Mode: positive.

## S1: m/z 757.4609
mz[144.0405]=1
mz[162.0361]=1
mz[187.0555]=1
mz[195.0997]=1
mz[246.2215]=1
mz[335.3234]=1
mz[437.2807]=1
mz[589.5690]=1
mz[633.8157]=1
mz[643.4038]=2
mz[661.4120]=3
mz[667.2716]=1
mz[671.5309]=1
mz[679.4285]=15 = C40H59N2O7+ loss of C2H6O3
mz[680.4280]=3
mz[697.4393]=46 = C40H61N2O8+ loss of C2H4O2
mz[698.4445]=12
mz[739.4501]=14 = C42H63N2O9+ loss of H2O
mz[740.4459]=4
mz[757.4607]=100 = precursor
Call: Tentative composition C42H65N2O10+. A better scan would help confirm this. Eluted at 8.1 min.

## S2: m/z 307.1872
mz[57.0706]=1 = C4H9+
mz[59.0467]=3
mz[59.0498]=10 = C3H7O+
mz[95.0854]=1 = C7H11+
mz[113.0593]=1 = C6H9O2+ loss of C10H19NaO2
mz[115.1114]=3 = C7H15O+ loss of C9H13NaO3
mz[117.0905]=3 = C6H13O2+ loss of C10H15NaO2
mz[123.0802]=1 = C8H11O+ loss of C8H17NaO3
mz[123.1169]=1 = C9H15+ loss of C7H13NaO4
mz[125.0960]=1 = C8H13O+ loss of C8H15NaO3
mz[137.0961]=1 = C9H13O+ loss of C7H15NaO3
mz[147.1165]=1 = C11H15+ loss of C5H13NaO4
mz[149.0960]=1 = C10H13O+ loss of C6H15NaO3
mz[163.1112]=1 = C11H15O+ loss of C5H13NaO3
mz[173.1535]=2 = C10H21O2+ loss of C6H7NaO2
mz[179.1064]=1 = C11H15O2+ loss of C5H13NaO2
mz[185.1350]=2
mz[219.1376]=1 = C14H19O2+ loss of C2H9NaO2
mz[233.1528]=1 = C15H21O2+ loss of CH7NaO2
mz[247.1320]=1
mz[247.1672]=2 = C16H23O2+ loss of H5NaO2
mz[261.1850]=1
mz[271.1688]=2
mz[275.1637]=1
mz[289.1450]=1
mz[289.1794]=4
mz[289.2160]=3
mz[307.1879]=100 = precursor
Call: Ion C16H28NaO4+, likely [M+Na]+ of C16H28O4; structure open. A better scan would help confirm this. Eluted at 8.1 min.

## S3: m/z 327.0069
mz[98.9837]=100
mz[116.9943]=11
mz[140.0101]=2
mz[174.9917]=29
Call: Tentative composition C9H19Cl3O4P+. Class: Organic phosphoric acids and derivatives. Eluted at 8.2 min.
Ranked candidates for C9H18Cl3O4P [M+H]+: Tris(1-chloro-2-propyl)phosphate, CC(CCl)OP(=O)(OC(C)CCl)OC(C)CCl 0.30; Tris(2-chloropropyl) phosphate, CC(Cl)COP(=O)(OCC(C)Cl)OCC(C)Cl 0.04; none of these 0.66

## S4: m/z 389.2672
mz[97.0642]=29 = C6H9O+
mz[109.0643]=29 = C7H9O+
mz[121.0643]=5 = C8H9O+
mz[123.0798]=8 = C8H11O+
mz[159.1158]=5 = C12H15+
mz[177.1272]=7 = C12H17O+
mz[211.1472]=4 = C16H19+ loss of C8H18O4
mz[213.1630]=4
mz[219.0993]=4
mz[225.1637]=4
mz[229.1580]=7 = C16H21O+ loss of C8H16O3
mz[239.1797]=4
mz[241.1578]=4
mz[243.1739]=6 = C17H23O+ loss of C7H14O3
mz[257.1890]=8 = C18H25O+ loss of C6H12O3
mz[263.1981]=4
mz[275.1999]=5 = C18H27O2+ loss of C6H10O2
mz[289.2136]=4
mz[295.2057]=4
mz[307.2400]=4 = C23H31+ loss of CH6O4
mz[311.1994]=5 = C21H27O2+ loss of C3H10O2
mz[317.2253]=7 = C24H29+ loss of H8O4
mz[325.2502]=12
mz[335.2354]=48 = C24H31O+ loss of 3 H2O
mz[343.2266]=4
mz[353.2460]=74 = C24H33O2+ loss of 2 H2O
mz[371.2566]=100 = C24H35O3+ loss of H2O
mz[389.2677]=58 = precursor
Call: Tentatively 12beta-Hydroxy-3-oxochol-4-en-24-oic Acid, CC(CCC(=O)O)C1CCC2C3CCC4=CC(=O)CCC4(C)C3CC(O)C12C or a related isomer (C24H36O4, [M+H]+). Class: Steroids and steroid derivatives. Eluted at 8.2 min.
Ranked candidates for C24H36O4 [M+H]+: 12beta-Hydroxy-3-oxochol-4-en-24-oic Acid, CC(CCC(=O)O)C1CCC2C3CCC4=CC(=O)CCC4(C)C3CC(O)C12C 0.34; 6beta-Hydroxy-3-oxochol-4-en-24-oic Acid, CC(CCC(=O)O)C1CCC2C3CC(O)C4=CC(=O)CCC4(C)C3CCC12C 0.05; none of these 0.61

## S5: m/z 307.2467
mz[59.0467]=30
mz[59.0498]=100 = C3H7O+
mz[95.0854]=8 = C7H11+
mz[109.0646]=8 = C7H9O+ loss of C9H26O4
mz[109.1008]=9 = C8H13+ loss of C8H22O5
mz[115.1112]=33 = C7H15O+ loss of C9H20O4
mz[117.0905]=25 = C6H13O2+ loss of C10H22O3
mz[121.1008]=9 = C9H13+ loss of C7H22O5
mz[123.0805]=6 = C8H11O+ loss of C8H24O4
mz[135.1166]=7 = C10H15+ loss of C6H20O5
mz[149.0957]=7 = C10H13O+ loss of C6H22O4
mz[151.1115]=6 = C10H15O+ loss of C6H20O4
mz[161.0957]=6
mz[163.1116]=7 = C11H15O+ loss of C5H20O4
mz[173.1528]=28 = C10H21O2+ loss of C6H14O3
mz[179.1069]=8
mz[185.1355]=17
mz[191.1439]=6
mz[219.1378]=7
mz[229.1226]=9
mz[243.1736]=8
mz[247.1319]=7
mz[247.1680]=22
mz[261.1834]=17
mz[271.1693]=11
mz[289.1433]=7
mz[289.1797]=32
mz[289.2150]=15
Call: Ion C16H35O5+, likely [M+H]+ of C16H34O5; structure open. Class: Organooxygen compounds. A better scan would help confirm this. Eluted at 8.2 min.

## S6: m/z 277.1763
mz[81.0696]=1 = C6H9+ loss of C9H17NaO3
mz[95.0852]=2 = C7H11+ loss of C8H15NaO3
mz[107.0851]=2 = C8H11+ loss of C7H15NaO3
mz[109.1005]=2 = C8H13+ loss of C7H13NaO3
mz[119.0853]=2 = C9H11+ loss of C6H15NaO3
mz[121.1008]=1 = C9H13+ loss of C6H13NaO3
mz[133.1007]=2 = C10H13+ loss of C5H13NaO3
mz[135.1160]=2 = C10H15+ loss of C5H11NaO3
mz[145.1002]=1 = C11H13+ loss of C4H13NaO3
mz[147.1164]=1 = C11H15+ loss of C4H11NaO3
mz[149.0231]=2
mz[149.0954]=2 = C10H13O+ loss of C5H13NaO2
mz[149.1320]=1 = C11H17+ loss of C4H9NaO3
mz[171.1163]=1 = C13H15+ loss of C2H11NaO3
mz[179.1058]=1 = C11H15O2+ loss of C4H11NaO
mz[217.0843]=1
mz[217.1224]=3
mz[217.1575]=2 = C15H21O+ loss of H5NaO2
mz[219.1000]=1
mz[219.1373]=2
mz[231.1367]=2
mz[231.1734]=2
mz[235.1691]=2 = C15H23O2+ loss of H3NaO
mz[249.1279]=3
mz[259.1322]=3
mz[259.1683]=7
mz[259.2045]=3
mz[277.1770]=100 = precursor
Call: Composition C15H26NaO3+; not identified further. Another ion of the same compound would help confirm this. Eluted at 8.2 min.

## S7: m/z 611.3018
mz[123.0414]=2
mz[125.0952]=2
mz[163.0730]=2
mz[182.8419]=2
mz[189.1106]=3 = C9H17O4+
mz[197.0777]=12 = C8H14NaO4+
mz[211.0934]=23 = C9H16NaO4+
mz[213.1105]=4 = C11H17O4+
mz[227.1270]=7 = C12H19O4+
mz[249.1080]=3 = C12H18NaO4+
mz[251.1236]=2
mz[401.2151]=3
mz[423.1976]=65 = C20H32NaO8+ loss of C9H16O4
mz[437.2125]=31 = C21H34NaO8+ loss of C8H14O4
mz[611.3004]=100 = precursor
Call: Tentative composition C29H48NaO12+. Eluted at 8.2 min.

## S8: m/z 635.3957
mz[345.1860]=1
mz[505.3327]=1
mz[563.3741]=26 = C27H56NaO10+ loss of C3H4O2
mz[564.3782]=6
mz[635.3953]=100 = precursor
Call: Ion C30H60NaO12+, likely [M+Na]+ of C30H60O12; structure open. Another ion of the same compound would help confirm this. Eluted at 8.3 min.

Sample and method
Source given for the study: environmental samples
Acquired on: LTQ Orbitrap Elite
Study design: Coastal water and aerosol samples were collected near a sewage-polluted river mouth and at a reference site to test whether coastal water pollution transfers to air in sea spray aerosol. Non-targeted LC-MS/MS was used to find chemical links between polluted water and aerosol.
Material: sea spray aerosol on filter
Data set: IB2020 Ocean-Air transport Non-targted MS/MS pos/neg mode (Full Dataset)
